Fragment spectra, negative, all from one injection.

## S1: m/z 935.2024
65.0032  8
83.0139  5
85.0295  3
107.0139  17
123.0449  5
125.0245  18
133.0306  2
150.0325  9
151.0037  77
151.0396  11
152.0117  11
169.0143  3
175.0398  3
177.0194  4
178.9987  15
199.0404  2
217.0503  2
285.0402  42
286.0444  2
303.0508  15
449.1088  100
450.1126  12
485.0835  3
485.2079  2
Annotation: Small ions: 125.0245 C6H5O3-, 83.0139 C4H3O2-. No confident formula. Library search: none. CE 27.5.

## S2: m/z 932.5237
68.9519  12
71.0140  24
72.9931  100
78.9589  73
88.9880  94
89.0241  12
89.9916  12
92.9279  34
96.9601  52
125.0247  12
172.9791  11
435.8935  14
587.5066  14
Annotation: Small ions: 125.0247 C6H5O3-, 89.0241 C3H5O3-, 72.9931 C2HO3-, 71.0140 C3H3O2-. No confident formula. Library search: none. CE 27.5.

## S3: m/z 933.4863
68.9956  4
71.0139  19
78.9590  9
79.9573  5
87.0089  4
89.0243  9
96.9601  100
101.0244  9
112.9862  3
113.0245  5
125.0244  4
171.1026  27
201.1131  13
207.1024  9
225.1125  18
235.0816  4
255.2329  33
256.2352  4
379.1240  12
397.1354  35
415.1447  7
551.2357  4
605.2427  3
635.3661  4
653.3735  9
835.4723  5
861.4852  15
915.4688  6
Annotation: Small ions: 171.1026 C9H15O3-, 113.0245 C5H5O3-, 101.0244 C4H5O3-, 89.0243 C3H5O3-, 71.0139 C3H3O2-. No confident formula. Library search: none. CE 27.5.

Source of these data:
Species named by the depositors: Saraca dives
MS platform: Q Exactive
Data set: Reference metabolome of Saraca dives, several tissues, redundant spectra removed
